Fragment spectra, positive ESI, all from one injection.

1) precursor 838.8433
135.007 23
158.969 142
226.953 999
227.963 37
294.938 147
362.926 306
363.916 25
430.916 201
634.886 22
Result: Probably not a sample metabolite as such: salt cluster ion, C12H8O20F6Na11+. Eluted at 11.2 min.

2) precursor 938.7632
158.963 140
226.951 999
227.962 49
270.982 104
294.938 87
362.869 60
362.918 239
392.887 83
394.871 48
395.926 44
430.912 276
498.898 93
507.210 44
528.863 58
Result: Probably not a sample metabolite as such: salt cluster ion, C10H17O27P2Na10K2+. Eluted at 11.2 min.

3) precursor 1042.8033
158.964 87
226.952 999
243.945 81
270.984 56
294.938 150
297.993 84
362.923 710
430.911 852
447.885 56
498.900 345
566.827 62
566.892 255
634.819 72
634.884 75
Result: Probably not a sample metabolite as such: salt cluster ion, C15H11O26F6Na14+. Eluted at 11.2 min.

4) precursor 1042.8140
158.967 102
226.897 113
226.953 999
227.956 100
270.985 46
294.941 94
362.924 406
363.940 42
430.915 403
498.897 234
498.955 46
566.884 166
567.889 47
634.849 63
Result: Probably not a sample metabolite as such: salt cluster ion, C15H11O26F6Na14+. Eluted at 11.3 min.

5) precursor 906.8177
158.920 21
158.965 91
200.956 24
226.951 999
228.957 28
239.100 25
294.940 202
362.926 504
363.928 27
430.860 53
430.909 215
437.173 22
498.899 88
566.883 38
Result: Probably not a sample metabolite as such: salt cluster ion, C13H13O26Na14+. Eluted at 11.3 min.

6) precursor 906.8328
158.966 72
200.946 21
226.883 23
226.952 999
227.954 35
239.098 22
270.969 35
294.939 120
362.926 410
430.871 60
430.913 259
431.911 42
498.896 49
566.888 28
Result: Probably not a sample metabolite as such: salt cluster ion, C13H13O26Na14+. This scan alone may not settle the call. Eluted at 11.3 min.

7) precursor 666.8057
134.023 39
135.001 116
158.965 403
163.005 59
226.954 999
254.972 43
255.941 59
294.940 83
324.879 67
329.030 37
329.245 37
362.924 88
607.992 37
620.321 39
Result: Reads as inorganic or metal-containing ion. Eluted at 11.3 min.

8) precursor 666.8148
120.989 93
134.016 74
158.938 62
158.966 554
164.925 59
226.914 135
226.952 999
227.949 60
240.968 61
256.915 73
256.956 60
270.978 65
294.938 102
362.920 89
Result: Reads as inorganic or metal-containing ion. This scan alone may not settle the call. Eluted at 11.4 min.

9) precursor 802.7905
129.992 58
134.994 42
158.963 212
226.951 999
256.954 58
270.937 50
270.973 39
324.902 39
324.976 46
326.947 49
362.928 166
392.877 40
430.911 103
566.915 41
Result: Probably not a sample metabolite as such: salt cluster ion, C9H13O20Cl2Na11K+. Eluted at 11.4 min.

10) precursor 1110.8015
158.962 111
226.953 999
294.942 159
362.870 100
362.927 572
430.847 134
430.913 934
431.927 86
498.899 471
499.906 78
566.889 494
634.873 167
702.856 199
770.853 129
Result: Probably not a sample metabolite as such: salt cluster ion, C16H12O28F6Na15+. Eluted at 11.5 min.

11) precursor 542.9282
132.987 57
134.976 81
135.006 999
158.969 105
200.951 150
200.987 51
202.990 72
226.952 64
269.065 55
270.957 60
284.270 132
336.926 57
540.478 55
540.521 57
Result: Reads as inorganic or metal-containing ion. Eluted at 11.5 min.

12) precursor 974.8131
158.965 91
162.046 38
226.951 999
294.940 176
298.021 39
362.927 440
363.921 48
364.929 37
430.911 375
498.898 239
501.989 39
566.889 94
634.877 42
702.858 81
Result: Probably not a sample metabolite as such: salt cluster ion, C14H14O28Na15+. Eluted at 11.6 min.

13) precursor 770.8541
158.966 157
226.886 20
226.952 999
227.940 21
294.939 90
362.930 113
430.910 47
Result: Probably not a sample metabolite as such: salt cluster ion, C11H7O18F6Na10+. Eluted at 11.7 min.

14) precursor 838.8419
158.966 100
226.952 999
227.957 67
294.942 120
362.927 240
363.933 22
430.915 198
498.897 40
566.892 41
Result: Probably not a sample metabolite as such: salt cluster ion, C12H8O20F6Na11+. Eluted at 11.7 min.

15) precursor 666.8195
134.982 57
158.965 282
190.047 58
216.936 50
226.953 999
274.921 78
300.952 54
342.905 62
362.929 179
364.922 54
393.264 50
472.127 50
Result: Reads as inorganic or metal-containing ion. Eluted at 11.7 min.

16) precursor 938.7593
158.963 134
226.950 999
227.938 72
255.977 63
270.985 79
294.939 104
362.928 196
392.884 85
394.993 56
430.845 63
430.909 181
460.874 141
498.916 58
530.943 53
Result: Probably not a sample metabolite as such: salt cluster ion, C10H17O27P2Na10K2+. Eluted at 11.8 min.

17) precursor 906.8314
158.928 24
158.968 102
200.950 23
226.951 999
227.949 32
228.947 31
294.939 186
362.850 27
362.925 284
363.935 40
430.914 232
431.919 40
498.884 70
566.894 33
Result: Probably not a sample metabolite as such: salt cluster ion, C13H13O26Na14+. Eluted at 11.8 min.

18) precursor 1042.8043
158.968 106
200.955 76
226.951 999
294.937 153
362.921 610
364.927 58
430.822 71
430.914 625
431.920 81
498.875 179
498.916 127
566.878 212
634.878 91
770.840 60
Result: Probably not a sample metabolite as such: salt cluster ion, C15H11O26F6Na14+. Eluted at 11.9 min.

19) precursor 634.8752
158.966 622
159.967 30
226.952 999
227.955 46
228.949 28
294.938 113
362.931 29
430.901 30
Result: Reads as inorganic or metal-containing ion. Eluted at 11.9 min.

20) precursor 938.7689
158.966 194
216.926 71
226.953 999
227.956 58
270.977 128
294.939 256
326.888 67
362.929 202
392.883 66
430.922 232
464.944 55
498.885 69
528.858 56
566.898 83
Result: Probably not a sample metabolite as such: salt cluster ion, C10H17O27P2Na10K2+. This scan alone may not settle the call. Eluted at 12.1 min.

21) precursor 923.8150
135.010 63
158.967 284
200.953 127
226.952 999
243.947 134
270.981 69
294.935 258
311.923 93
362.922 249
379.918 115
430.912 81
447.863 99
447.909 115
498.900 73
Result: Probably not a sample metabolite as such: salt cluster ion, C13H16NO24Na12K2+. This scan alone may not settle the call. Eluted at 12.1 min.

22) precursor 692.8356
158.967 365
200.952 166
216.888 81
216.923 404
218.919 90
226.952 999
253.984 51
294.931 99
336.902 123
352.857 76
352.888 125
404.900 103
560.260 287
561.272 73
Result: Reads as inorganic or metal-containing ion. Eluted at 12.2 min.

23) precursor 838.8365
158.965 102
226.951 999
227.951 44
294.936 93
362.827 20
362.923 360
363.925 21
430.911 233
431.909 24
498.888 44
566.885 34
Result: Probably not a sample metabolite as such: salt cluster ion, C12H8O20F6Na11+. Eluted at 12.2 min.

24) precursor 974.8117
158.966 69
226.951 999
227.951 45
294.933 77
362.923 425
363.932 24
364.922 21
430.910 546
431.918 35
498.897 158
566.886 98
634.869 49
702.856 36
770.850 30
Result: Probably not a sample metabolite as such: salt cluster ion, C14H14O28Na15+. Eluted at 12.2 min.

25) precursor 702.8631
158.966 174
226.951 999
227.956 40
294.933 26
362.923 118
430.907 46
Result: Probably not a sample metabolite as such: salt cluster ion, C7H14O21P2Na9+. This scan alone may not settle the call. Eluted at 12.2 min.

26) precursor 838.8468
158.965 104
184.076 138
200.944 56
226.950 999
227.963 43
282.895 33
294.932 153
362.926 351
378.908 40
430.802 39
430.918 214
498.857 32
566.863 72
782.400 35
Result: Probably not a sample metabolite as such: salt cluster ion, C12H8O20F6Na11+. Eluted at 12.3 min.

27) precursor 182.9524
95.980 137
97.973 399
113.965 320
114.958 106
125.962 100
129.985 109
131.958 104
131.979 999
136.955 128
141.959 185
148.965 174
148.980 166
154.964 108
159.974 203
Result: Reads as inorganic or metal-containing ion. This scan alone may not settle the call. Eluted at 12.6 min.

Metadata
Source given for the study: animalia
Instrument: maXis
Preparation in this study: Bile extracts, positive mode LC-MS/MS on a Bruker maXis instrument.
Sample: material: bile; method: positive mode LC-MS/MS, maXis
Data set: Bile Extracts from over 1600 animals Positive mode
